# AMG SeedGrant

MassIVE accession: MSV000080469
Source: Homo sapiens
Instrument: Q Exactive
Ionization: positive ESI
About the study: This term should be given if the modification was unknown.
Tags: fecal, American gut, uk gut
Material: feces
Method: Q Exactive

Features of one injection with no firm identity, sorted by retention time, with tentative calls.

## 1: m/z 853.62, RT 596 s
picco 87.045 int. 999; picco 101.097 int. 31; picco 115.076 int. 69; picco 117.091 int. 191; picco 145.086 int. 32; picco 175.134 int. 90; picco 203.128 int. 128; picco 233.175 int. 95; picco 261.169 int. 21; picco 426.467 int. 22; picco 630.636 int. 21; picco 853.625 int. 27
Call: By mass alone: 117.091 C6H13O2+, 115.076 C6H11O2+, 87.045 C4H7O2+. No confident formula. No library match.

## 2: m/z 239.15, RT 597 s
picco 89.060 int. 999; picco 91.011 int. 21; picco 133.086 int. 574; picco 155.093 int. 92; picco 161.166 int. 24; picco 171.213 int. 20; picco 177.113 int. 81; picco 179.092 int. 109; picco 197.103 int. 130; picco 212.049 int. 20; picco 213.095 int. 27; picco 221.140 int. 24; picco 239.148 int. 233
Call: By mass alone: 155.093 C6H11N4O+, 89.060 C4H9O2+. Often a marker: 89.060 (polyethylene glycol unit); isomers are possible. No confident formula. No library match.

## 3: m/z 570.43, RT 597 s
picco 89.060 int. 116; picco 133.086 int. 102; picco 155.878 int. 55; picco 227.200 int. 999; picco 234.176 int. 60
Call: By mass alone: 89.060 C4H9O2+. No confident formula. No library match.

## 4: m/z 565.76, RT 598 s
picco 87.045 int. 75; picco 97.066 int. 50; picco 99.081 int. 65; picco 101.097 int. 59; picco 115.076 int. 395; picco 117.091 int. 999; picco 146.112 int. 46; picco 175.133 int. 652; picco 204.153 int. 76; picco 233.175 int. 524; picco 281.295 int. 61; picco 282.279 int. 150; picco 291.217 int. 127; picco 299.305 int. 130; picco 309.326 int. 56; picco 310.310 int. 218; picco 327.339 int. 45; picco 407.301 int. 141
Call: By mass alone: 117.091 C6H13O2+, 115.076 C6H11O2+, 101.097 C6H13O+, 99.081 C6H11O+, 87.045 C4H7O2+. No confident formula. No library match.

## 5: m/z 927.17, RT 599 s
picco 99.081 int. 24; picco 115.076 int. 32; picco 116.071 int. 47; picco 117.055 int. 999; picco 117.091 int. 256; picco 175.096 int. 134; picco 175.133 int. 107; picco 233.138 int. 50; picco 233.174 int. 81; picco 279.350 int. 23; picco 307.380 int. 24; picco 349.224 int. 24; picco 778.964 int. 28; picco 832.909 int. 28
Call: By mass alone: 117.091 C6H13O2+, 117.055 C5H9O3+. No confident formula. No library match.

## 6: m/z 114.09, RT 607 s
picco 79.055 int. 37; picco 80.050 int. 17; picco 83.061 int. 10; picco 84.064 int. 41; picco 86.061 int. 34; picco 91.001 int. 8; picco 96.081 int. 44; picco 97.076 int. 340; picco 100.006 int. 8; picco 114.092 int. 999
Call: By mass alone: 96.081 C6H10N+, 86.061 C4H8NO+. No confident formula. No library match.

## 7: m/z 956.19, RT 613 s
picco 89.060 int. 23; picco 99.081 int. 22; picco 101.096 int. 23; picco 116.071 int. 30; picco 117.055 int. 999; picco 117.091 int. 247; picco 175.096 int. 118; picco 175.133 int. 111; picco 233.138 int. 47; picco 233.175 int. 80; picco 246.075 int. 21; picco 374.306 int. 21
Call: By mass alone: 117.091 C6H13O2+, 117.055 C5H9O3+. No confident formula. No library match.

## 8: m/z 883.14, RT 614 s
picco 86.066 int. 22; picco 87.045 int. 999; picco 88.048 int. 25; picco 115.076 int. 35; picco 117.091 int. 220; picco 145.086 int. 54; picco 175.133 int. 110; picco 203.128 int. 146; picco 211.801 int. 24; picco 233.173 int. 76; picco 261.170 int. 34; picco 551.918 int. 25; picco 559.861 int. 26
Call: By mass alone: 145.086 C7H13O3+, 117.091 C6H13O2+, 87.045 C4H7O2+. No confident formula. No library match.

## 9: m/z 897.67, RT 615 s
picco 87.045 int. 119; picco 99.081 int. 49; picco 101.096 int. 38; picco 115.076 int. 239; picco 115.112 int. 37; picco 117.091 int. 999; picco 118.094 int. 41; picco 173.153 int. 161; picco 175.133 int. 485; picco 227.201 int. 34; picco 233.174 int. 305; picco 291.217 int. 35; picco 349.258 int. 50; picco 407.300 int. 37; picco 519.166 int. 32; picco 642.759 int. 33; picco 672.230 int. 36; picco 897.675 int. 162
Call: By mass alone: 117.091 C6H13O2+, 115.076 C6H11O2+, 87.045 C4H7O2+. No confident formula. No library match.

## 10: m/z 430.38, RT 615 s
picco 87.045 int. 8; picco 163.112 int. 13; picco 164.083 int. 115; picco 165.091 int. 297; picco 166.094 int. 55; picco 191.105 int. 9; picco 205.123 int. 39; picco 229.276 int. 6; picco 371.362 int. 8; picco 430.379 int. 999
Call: No confident formula. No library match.

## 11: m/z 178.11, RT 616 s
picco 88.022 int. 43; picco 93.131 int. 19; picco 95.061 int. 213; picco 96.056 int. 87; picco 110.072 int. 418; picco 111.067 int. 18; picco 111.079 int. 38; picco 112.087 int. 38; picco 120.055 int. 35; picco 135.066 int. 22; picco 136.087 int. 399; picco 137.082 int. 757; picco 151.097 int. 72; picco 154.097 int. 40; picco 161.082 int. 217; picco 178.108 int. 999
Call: By mass alone: 161.082 C8H9N4+, 137.082 C6H9N4+, 136.087 C7H10N3+, 110.072 C5H8N3+, 96.056 C4H6N3+, 95.061 C5H7N2+. Often a marker: 110.072 (histidine immonium); isomers are possible. No confident formula. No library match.

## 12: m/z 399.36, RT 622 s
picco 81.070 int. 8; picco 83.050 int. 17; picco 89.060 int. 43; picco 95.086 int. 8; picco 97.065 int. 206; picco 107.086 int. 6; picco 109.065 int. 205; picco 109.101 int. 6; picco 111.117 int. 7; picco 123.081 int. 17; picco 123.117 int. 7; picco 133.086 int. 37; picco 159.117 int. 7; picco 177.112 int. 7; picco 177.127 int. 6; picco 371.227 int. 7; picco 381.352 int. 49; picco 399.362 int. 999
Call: By mass alone: 123.081 C8H11O+, 109.065 C7H9O+, 97.065 C6H9O+, 89.060 C4H9O2+, 83.050 C5H7O+. Often a marker: 89.060 (polyethylene glycol unit); isomers are possible. No confident formula. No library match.

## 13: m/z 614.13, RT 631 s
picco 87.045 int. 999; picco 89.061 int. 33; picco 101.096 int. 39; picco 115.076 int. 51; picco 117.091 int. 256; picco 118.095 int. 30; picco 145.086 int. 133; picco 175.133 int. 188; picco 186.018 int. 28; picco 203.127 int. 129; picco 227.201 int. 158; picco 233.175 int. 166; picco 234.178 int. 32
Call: By mass alone: 145.086 C7H13O3+, 117.091 C6H13O2+, 115.076 C6H11O2+, 87.045 C4H7O2+. No confident formula. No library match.

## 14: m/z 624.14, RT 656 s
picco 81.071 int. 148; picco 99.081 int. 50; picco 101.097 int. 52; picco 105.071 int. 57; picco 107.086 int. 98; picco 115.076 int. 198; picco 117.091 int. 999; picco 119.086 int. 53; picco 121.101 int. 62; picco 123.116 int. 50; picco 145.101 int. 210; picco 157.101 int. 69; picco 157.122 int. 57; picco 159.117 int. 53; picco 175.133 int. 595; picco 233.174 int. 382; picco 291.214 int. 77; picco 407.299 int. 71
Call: By mass alone: 159.117 C12H15+, 157.101 C12H13+, 145.101 C11H13+, 123.116 C9H15+, 121.101 C9H13+, 119.086 C9H11+, 117.091 C6H13O2+, 115.076 C6H11O2+, 107.086 C8H11+, 105.071 C8H9+, 99.081 C6H11O+. No confident formula. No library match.

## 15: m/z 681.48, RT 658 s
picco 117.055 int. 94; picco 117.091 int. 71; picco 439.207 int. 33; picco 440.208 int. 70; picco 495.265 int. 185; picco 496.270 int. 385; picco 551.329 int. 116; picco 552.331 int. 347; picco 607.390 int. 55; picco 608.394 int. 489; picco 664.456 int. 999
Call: Best ion formula, uncertain: C42H67NO4P+. The selected precursor is its M+1 isotope peak.

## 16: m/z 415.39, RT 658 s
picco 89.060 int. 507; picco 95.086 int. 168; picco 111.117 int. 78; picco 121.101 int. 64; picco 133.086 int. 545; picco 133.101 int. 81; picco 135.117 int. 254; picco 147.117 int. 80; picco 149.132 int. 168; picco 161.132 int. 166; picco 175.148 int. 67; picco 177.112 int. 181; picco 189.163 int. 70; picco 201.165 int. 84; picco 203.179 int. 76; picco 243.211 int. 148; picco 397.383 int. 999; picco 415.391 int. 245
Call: By mass alone: 161.132 C12H17+, 149.132 C11H17+, 147.117 C11H15+, 135.117 C10H15+, 121.101 C9H13+, 111.117 C8H15+, 95.086 C7H11+, 89.060 C4H9O2+. Often a marker: 89.060 (polyethylene glycol unit); isomers are possible. No confident formula. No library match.

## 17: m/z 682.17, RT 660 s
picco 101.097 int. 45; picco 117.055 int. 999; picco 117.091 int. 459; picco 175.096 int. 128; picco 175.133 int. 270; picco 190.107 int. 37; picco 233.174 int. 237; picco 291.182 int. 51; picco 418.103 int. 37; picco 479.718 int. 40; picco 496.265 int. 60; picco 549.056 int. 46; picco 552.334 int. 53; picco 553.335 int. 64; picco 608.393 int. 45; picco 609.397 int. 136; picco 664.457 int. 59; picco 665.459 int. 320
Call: By mass alone: 117.091 C6H13O2+, 117.055 C5H9O3+. No confident formula. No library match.

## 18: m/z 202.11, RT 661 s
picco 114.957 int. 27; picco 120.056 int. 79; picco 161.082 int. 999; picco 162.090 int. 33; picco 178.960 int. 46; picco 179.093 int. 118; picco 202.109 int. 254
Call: By mass alone: 161.082 C8H9N4+, 120.056 C6H6N3+. No confident formula. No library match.

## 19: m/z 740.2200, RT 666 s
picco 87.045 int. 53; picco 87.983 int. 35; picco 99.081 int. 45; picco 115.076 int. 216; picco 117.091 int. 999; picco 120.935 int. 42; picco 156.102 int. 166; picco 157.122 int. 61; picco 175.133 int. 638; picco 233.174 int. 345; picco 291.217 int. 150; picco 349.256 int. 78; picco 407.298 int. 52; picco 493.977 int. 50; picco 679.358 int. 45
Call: By mass alone: 157.122 C9H17O2+, 156.102 C8H14NO2+, 117.091 C6H13O2+, 115.076 C6H11O2+, 87.045 C4H7O2+. No confident formula. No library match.

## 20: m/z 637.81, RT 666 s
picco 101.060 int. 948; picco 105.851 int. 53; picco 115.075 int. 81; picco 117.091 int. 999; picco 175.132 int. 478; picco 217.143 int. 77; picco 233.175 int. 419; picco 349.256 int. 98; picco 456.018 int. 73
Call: By mass alone: 117.091 C6H13O2+, 115.075 C6H11O2+, 101.060 C5H9O2+. No confident formula. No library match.

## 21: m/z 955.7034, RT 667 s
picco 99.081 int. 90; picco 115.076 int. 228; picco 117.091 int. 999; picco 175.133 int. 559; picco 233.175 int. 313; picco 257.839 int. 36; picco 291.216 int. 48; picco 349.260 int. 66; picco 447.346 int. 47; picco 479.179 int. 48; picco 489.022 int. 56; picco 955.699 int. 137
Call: By mass alone: 117.091 C6H13O2+, 115.076 C6H11O2+, 99.081 C6H11O+. No confident formula. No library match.

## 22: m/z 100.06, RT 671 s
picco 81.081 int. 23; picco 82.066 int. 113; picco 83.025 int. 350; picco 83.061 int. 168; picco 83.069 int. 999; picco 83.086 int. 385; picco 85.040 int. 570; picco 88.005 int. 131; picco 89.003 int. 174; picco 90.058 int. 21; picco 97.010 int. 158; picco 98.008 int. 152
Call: No confident formula. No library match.

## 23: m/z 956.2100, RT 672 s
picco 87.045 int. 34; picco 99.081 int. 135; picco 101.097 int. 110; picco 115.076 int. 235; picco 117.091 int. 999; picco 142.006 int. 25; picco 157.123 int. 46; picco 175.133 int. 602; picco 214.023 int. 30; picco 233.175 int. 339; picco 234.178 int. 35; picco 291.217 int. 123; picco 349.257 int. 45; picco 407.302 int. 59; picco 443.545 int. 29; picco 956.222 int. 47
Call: By mass alone: 117.091 C6H13O2+, 115.076 C6H11O2+, 101.097 C6H13O+, 99.081 C6H11O+. No confident formula. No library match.

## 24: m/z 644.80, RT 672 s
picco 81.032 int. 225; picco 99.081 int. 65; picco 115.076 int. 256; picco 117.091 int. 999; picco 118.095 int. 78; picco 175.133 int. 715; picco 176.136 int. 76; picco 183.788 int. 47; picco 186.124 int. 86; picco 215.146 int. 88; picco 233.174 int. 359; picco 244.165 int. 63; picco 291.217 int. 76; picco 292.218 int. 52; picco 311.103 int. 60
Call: By mass alone: 117.091 C6H13O2+, 115.076 C6H11O2+, 99.081 C6H11O+. No confident formula. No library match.

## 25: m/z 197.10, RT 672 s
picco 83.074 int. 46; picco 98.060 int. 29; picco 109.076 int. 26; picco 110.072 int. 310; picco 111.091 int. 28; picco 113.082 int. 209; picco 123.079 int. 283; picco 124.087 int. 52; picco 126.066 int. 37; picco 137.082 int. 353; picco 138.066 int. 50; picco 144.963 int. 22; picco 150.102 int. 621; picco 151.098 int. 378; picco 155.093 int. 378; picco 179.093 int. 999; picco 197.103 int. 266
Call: By mass alone: 155.093 C6H11N4O+, 150.102 C8H12N3+, 113.082 C4H9N4+. No confident formula. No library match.
